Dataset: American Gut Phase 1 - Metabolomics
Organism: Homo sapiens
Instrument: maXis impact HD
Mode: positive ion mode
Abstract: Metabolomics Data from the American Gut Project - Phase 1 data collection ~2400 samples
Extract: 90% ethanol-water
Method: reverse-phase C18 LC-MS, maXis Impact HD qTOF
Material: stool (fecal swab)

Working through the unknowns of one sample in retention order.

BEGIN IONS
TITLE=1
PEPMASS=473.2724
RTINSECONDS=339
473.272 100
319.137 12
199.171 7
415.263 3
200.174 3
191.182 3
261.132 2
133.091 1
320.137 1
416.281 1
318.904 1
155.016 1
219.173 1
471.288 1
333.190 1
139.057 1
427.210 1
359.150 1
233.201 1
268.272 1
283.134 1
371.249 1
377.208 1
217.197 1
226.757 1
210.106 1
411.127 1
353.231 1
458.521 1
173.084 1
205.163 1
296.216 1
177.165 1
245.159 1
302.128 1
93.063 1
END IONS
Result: Ion formula C22H42NaO9+; adduct and structure open. This scan alone may not settle the call.

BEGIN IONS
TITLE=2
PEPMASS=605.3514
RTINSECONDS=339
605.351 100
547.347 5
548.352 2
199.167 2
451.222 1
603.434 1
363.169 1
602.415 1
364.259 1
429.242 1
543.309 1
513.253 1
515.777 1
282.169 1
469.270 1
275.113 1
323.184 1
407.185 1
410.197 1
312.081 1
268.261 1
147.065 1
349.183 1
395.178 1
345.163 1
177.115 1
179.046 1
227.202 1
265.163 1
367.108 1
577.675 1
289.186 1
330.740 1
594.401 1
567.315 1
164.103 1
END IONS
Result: Ion formula C28H54NaO12+; adduct and structure open. This scan alone may not settle the call.

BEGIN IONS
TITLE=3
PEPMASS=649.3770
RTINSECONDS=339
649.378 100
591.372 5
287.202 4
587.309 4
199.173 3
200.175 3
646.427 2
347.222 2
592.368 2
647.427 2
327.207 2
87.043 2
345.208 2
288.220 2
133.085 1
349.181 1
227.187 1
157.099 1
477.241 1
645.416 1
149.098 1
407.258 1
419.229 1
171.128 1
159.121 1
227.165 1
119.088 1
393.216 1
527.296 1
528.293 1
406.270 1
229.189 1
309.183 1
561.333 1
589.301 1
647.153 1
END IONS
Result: Tentative composition C30H58NaO13+. This scan alone may not settle the call.

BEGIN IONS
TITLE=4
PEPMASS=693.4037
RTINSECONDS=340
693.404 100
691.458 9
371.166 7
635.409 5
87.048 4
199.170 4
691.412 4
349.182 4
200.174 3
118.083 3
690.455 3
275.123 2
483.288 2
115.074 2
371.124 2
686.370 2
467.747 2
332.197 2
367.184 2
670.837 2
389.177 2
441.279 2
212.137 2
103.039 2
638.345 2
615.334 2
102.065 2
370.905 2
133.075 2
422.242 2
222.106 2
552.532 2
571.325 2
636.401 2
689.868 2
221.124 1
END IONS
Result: Tentative composition C32H62NaO14+. Another ion of the same compound would help confirm this.

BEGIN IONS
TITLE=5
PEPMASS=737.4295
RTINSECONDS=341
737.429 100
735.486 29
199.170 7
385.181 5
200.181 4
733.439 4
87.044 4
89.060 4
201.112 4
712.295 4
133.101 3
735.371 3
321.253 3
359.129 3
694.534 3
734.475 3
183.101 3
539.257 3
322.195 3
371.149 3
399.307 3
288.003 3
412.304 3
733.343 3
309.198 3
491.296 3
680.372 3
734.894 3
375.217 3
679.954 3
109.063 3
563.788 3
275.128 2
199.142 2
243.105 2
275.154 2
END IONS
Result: Ion formula C34H66NaO15+; adduct and structure open. Another ion of the same compound would help confirm this.

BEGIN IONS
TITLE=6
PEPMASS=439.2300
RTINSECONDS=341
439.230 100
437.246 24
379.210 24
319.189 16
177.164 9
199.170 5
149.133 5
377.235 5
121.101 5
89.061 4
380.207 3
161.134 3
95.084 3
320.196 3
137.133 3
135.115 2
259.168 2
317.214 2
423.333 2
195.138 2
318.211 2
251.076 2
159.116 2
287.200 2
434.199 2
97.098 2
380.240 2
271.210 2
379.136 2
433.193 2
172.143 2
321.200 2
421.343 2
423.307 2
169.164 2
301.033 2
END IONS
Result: C21H36NaO8+; most likely C21H36O8 as [M+Na]+. No structure assigned. Class: Carboxylic acids and derivatives.
Peak formulas, by exact mass: 89.061 = C4H9O2+; 121.101 = C9H13+; 137.133 = C10H17+; 149.133 = C11H17+; 159.116 = C12H15+; 177.164 = C13H21+; 195.138 = C12H19O2+; 199.170 = C12H23O2+; 251.076 = C9H15O8+ (loss of C12H21Na); 287.200 = C19H27O2+ (loss of C2H9NaO6); 379.210 = C19H32NaO6+ (loss of C2H4O2); 439.230 = C21H36NaO8+ precursor

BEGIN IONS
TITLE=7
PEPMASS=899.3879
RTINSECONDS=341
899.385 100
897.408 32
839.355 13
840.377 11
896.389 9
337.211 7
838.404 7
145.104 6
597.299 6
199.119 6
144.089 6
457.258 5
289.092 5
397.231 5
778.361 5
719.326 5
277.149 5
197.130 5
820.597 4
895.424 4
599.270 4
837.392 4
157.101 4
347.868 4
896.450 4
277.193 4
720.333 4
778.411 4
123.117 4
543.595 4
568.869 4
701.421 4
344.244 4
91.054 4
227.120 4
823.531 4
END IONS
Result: Tentative composition C41H64NaO20+. This scan alone may not settle the call.

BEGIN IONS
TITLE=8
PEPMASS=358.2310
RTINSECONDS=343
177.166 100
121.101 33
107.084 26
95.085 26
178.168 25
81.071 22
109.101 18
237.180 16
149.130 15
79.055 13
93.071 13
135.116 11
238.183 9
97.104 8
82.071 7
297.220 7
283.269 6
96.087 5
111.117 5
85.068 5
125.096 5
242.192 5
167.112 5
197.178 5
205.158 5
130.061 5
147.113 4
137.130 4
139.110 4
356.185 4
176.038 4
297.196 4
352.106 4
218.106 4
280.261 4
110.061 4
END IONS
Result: Tentative composition C21H32N3S+. This scan alone may not settle the call.

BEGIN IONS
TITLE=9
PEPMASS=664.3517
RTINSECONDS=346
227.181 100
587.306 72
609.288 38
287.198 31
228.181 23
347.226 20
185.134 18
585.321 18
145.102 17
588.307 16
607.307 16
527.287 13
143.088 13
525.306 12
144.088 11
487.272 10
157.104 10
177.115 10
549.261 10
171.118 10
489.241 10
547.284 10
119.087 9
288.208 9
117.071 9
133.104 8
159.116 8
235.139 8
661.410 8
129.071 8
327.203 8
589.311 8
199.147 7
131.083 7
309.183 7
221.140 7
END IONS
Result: Tentative composition C31H54NO14+. Another ion of the same compound would help confirm this.
Peak formulas, by exact mass: 129.071 = C10H9+; 145.102 = C11H13+; 159.116 = C12H15+; 171.118 = C13H15+; 177.115 = C11H15NO+•; 227.181 = C17H23+; 327.203 = C14H31O8+; 347.226 = C24H29NO+•; 525.306 = C28H45O9+ (loss of C3H9NO5); 527.287 = C27H43O10+ (loss of C4H11NO4); 587.306 = C29H47O12+ (loss of C2H7NO2)

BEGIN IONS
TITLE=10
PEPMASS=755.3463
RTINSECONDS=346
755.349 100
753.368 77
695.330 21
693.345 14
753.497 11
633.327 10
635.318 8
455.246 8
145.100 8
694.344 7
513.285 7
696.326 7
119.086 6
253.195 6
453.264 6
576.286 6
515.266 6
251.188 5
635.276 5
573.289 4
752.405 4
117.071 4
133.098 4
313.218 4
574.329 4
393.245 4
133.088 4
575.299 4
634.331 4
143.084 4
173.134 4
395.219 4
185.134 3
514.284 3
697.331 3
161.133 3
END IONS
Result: Tentative composition C35H56NaO16+. Another ion of the same compound would help confirm this.

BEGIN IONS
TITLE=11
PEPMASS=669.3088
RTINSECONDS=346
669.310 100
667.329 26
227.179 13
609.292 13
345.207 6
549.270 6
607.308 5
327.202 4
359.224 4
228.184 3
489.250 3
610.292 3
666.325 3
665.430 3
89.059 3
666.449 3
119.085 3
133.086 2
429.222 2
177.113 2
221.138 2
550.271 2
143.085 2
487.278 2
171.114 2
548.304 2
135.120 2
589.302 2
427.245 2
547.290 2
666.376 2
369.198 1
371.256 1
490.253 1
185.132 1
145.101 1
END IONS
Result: Tentative composition C31H50NaO14+.
Peak formulas, by exact mass: 89.059 = C4H9O2+; 119.085 = C9H11+; 143.085 = C11H11+; 145.101 = C11H13+; 177.113 = C8H17O4+; 221.138 = C10H21O5+; 227.179 = C17H23+; 327.202 = C14H31O8+; 345.207 = C21H29O4+; 359.224 = C22H31O4+; 371.256 = C22H36NaO3+; 427.245 = C24H36NaO5+; 549.270 = C29H41O10+ (loss of C2H9NaO4); 607.308 = C30H48NaO11+ (loss of CH2O3); 609.292 = C31H45O12+ (loss of H5NaO2); 669.310 = C31H50NaO14+ precursor

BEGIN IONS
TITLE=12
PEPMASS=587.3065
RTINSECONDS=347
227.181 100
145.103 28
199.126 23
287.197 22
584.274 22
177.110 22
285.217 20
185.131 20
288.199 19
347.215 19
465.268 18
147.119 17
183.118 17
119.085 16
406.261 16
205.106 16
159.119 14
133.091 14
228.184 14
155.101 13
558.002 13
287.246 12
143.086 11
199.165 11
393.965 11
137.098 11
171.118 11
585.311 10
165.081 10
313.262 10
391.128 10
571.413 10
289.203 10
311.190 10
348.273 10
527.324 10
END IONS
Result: Tentative composition C29H47O12+. This scan alone may not settle the call. Some main peaks are unassigned, so the spectrum may be mixed.

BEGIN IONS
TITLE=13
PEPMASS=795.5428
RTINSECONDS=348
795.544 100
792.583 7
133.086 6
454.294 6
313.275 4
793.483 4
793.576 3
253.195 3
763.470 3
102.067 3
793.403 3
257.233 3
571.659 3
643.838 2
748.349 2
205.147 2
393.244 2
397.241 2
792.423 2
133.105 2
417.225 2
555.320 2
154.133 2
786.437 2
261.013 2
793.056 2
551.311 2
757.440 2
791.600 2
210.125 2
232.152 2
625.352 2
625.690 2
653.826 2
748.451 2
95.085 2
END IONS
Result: Tentative composition C39H80NaO14+. Another ion of the same compound would help confirm this.

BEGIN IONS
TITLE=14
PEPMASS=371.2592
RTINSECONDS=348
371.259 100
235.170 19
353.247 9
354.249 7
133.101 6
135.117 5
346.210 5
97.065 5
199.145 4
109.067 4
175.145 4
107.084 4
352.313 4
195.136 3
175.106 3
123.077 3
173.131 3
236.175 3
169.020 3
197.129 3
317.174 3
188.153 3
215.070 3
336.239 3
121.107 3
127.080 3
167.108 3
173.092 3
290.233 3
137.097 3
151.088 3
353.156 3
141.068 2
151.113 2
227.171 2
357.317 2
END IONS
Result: Ion formula C24H35O3+; adduct and structure open.

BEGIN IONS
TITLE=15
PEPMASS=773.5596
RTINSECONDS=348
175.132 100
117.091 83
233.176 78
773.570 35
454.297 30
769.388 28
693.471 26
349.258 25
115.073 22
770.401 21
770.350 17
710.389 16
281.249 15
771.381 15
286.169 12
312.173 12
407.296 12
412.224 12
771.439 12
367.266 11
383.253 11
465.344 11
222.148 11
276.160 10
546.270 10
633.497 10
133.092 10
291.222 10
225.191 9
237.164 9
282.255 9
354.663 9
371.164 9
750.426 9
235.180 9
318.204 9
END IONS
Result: [M+H]+ of C39H80O14; best candidate, uncertain: CC(O)COC(C)COC(C)COC(C)COC(C)COC(C)COC(C)COC(C)COC(C)COC(C)COC(C)COC(C)COC(C)CO. This scan alone may not settle the call.
Candidates for C39H80O14 [M+H]+, with the chance of each: CC(O)COC(C)COC(C)COC(C)COC(C)COC(C)COC(C)COC(C)COC(C)COC(C)COC(C)COC(C)COC(C)CO 0.66; something else 0.34
Peak formulas, by exact mass: 117.091 = C6H13O2+; 175.132 = C9H19O3+; 233.176 = C12H25O4+; 237.164 = C18H21+; 312.173 = C20H24O3+•; 349.258 = C18H37O6+; 407.296 = C28H39O2+; 465.344 = C24H49O8+; 773.570 = C39H81O14+ precursor

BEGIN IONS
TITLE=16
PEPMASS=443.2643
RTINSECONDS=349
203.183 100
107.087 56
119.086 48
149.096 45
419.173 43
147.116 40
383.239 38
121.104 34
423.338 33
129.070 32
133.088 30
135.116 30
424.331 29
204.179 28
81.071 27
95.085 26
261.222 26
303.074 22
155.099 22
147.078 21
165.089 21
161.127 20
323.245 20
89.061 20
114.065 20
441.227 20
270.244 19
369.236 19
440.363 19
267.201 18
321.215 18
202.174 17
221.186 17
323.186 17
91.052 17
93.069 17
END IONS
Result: Tentative composition C23H39O8+.
